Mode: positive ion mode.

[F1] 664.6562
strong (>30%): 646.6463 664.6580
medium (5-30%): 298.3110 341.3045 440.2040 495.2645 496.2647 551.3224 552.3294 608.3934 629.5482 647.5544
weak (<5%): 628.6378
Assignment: Tentatively the lipid Cer 43:1;O2 (C43H85NO3, [M+H]+). RT 527 s.

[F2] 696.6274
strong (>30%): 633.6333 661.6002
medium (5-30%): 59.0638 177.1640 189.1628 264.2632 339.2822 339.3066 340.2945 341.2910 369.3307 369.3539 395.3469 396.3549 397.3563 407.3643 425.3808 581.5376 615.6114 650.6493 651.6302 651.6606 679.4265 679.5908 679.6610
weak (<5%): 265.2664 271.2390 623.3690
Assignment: Ion formula C46H82NO3+; adduct and structure open. A better scan would help confirm this. RT 531 s.

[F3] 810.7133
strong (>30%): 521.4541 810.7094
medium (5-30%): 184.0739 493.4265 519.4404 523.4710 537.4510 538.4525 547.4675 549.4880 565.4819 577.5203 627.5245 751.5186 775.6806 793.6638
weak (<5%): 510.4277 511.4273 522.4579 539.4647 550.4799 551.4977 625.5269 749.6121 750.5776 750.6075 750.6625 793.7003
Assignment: Losses from the precursor: H2O + NH3 to 775.6806. No formula scored well. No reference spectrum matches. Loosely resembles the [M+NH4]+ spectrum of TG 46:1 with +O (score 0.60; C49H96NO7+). RT 532 s.

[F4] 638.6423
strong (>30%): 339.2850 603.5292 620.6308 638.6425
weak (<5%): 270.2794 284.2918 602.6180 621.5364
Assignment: Ion formula C41H84NO3+; adduct and structure open. A better scan would help confirm this. RT 533 s.

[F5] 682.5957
strong (>30%): 383.3151 [C23H43O4+] 409.3306 [C25H45O4+] 577.5218 665.4593
medium (5-30%): 381.3011 [C23H41O4+] 385.3451 411.3478 [C25H47O4+] 497.2683 553.3328 609.3954 664.4525 664.6587 673.6326
weak (<5%): 367.3310 552.3313 608.3918 647.5775 647.6076
Assignment: Ion formula C41H80NO6+; adduct and structure open. A better scan would help confirm this. (p = 0.97). RT 534 s.

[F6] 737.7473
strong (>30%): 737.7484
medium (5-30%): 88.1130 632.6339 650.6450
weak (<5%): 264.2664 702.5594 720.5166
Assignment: Fragments with one fitting formula: 88.1130 C5H14N+. Formula candidates: C47H97N2O3+, score 0.26. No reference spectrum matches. RT 534 s.

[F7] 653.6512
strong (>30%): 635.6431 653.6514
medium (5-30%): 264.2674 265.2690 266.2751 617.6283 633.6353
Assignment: Losses from the precursor: H2O to 635.6431. Formula candidates: C41H85N2O3+, score 0.89. If right, neutral C41H84N2O3, [M+H]+. Under C41H85N2O3+: assigned ions: 635.6431 C41H83N2O2+, 264.2674 C18H34N+. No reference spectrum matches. RT 535 s.

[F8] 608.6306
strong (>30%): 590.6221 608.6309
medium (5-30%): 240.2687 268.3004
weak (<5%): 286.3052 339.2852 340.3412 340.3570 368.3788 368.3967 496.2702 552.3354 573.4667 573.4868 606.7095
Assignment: Losses from the precursor: H2O to 590.6221. Formula candidates: C40H82NO2+, score 0.95. If right, neutral C40H81NO2, [M+H]+. Under C40H82NO2+: fragments: 590.6221 C40H80NO+, 340.3570 C22H46NO+, 268.3004 C18H38N+, 240.2687 C16H34N+. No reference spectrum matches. RT 538 s.

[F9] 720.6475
strong (>30%): 685.6119 [C45H81O4+ (H2O + NH3 lost)] 720.6490 [precursor]
medium (5-30%): 339.2893 [C21H39O3+] 421.3671 [C27H49O3+] 449.3995 [C29H53O3+] 703.6239 [C45H83O5+ (NH3 lost)]
Assignment: Best ion formula, uncertain: C45H86NO5+. RT 541 s.

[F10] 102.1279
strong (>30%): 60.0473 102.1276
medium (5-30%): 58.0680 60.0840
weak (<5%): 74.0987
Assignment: Best ion formula, uncertain: C6H16N+. RT 543 s.

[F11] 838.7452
strong (>30%): 521.4540 [C33H61O4+] 549.4854 [C35H65O4+] 838.7437 [precursor]
medium (5-30%): 523.4700 [C33H63O4+] 547.4690 575.5012 577.5159 [C37H69O4+] 803.7062 [C51H95O6+ (H2O + NH3 lost)] 821.7190 [C51H97O7+ (NH3 lost)]
weak (<5%): 551.4982 605.5413
Assignment: C51H100NO7+; most likely C51H96O7 as [M+NH4]+. No structure assigned. (p = 0.94). RT 544 s.

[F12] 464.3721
strong (>30%): 74.0975 [C4H12N+] 464.3720 [precursor]
medium (5-30%): 238.0776 429.0740 431.0902 447.1016 447.1382
weak (<5%): 88.1107 343.0037
Assignment: Best ion formula, uncertain: C28H50NO4+. A better scan would help confirm this. (p = 0.73). RT 545 s.

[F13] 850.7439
strong (>30%): 551.4261 575.5015 [C37H67O4+] 579.4560 815.7049
medium (5-30%): 549.4843 [C35H65O4+] 561.4851 [C36H65O4+] 563.5007 [C36H67O4+] 577.5167 [C37H69O4+] 603.5333 [C39H71O4+] 833.6936
weak (<5%): 589.5159 [C38H69O4+] 703.5455
Assignment: Best ion formula, uncertain: C52H100NO7+. RT 549 s.

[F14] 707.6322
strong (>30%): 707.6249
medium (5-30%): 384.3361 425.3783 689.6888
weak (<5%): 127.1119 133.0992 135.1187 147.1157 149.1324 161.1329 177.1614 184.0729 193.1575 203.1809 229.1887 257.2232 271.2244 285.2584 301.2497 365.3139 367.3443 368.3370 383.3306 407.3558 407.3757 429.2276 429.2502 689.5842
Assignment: Fragments with one fitting formula: 161.1329 C12H17+, 149.1324 C11H17+. No formula scored well. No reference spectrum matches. RT 554 s.

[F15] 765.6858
strong (>30%): 680.6202 765.6802 [precursor]
medium (5-30%): 59.0633 88.1134 102.1300 683.6387
weak (<5%): 321.2156 [C18H29N2O3+] 344.2623 660.6562 660.6818 664.4624 678.6744 702.6168 [C48H80NO2+ (C2H9NO lost)] 703.6097 [C47H79N2O2+ (C3H10O lost)] 748.7265
Assignment: Best ion formula, uncertain: C50H89N2O3+. This ion alone may not settle the call. (p = 0.87). RT 554 s.

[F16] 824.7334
strong (>30%): 551.4693 [C34H63O5+] 824.7272 [precursor]
medium (5-30%): 523.4708 [C33H63O4+] 537.4688 565.4935 577.5175 [C37H69O4+] 579.5096
weak (<5%): 479.4238 494.4844 520.5024 525.4149 [C31H57O6+] 549.4742 [C31H65O7+] 549.5028 550.4977 552.4993 [C34H66NO4+] 578.5049 579.4883 [C35H65NO5+•] 591.5361 [C38H71O4+] 593.5201 680.6102 742.6072 764.5545 764.6015 789.7137 806.7083 806.7532 807.6930 807.7369
Assignment: Best ion formula, uncertain: C50H98NO7+. RT 554 s.

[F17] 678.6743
strong (>30%): 660.6636 [C44H86NO2+ (H2O lost)]
medium (5-30%): 264.2683 [C18H34N+] 292.2999 [C20H38N+] 642.6508 [C44H84NO+ (2 H2O lost)] 643.6365 [C44H83O2+ (H2O + NH3 lost)] 678.6743 [precursor]
Assignment: Tentatively the lipid Cer 44:1;O2 (C44H87NO3, [M+H]+). (p = 0.67). RT 558 s.

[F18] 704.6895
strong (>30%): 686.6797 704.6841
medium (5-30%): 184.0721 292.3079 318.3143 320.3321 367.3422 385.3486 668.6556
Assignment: Losses from the precursor: H2O to 686.6797. Formula candidates: C46H90NO3+, score 0.94. If right, neutral C46H89NO3, [M+H]+. Under C46H90NO3+: fragment formulas: 686.6797 C46H88NO2+, 385.3486 C27H45O+, 320.3321 C22H42N+, 318.3143 C22H40N+. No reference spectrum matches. RT 559 s.

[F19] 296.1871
strong (>30%): 149.0234 [C8H5O3+ (C8H21NO lost)]
medium (5-30%): 205.0860 279.1601 [C16H23O4+ (NH3 lost)]
Assignment: [M+NH4]+ of C16H22O4; probably Dibutyl phthalate, CCCCOC(=O)c1ccccc1C(=O)OCCCC or a near isomer. Class: Benzene and substituted derivatives. (p = 0.90). RT 560 s.
Ranked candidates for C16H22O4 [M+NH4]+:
  Dibutyl phthalate, CCCCOC(=O)c1ccccc1C(=O)OCCCC, p=0.45
  Diisobutyl phthalate, CC(C)COC(=O)c1ccccc1C(=O)OCC(C)C, p=0.03
  something else, p=0.52

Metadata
Run type: pooled QC
Method: positive mode QTOF
Dataset: Metabolomics Workbench ST000680 - GNPS - Functional genomics study on Non Alcoholic fatty liver disease (NAFLD) - part III
Keywords: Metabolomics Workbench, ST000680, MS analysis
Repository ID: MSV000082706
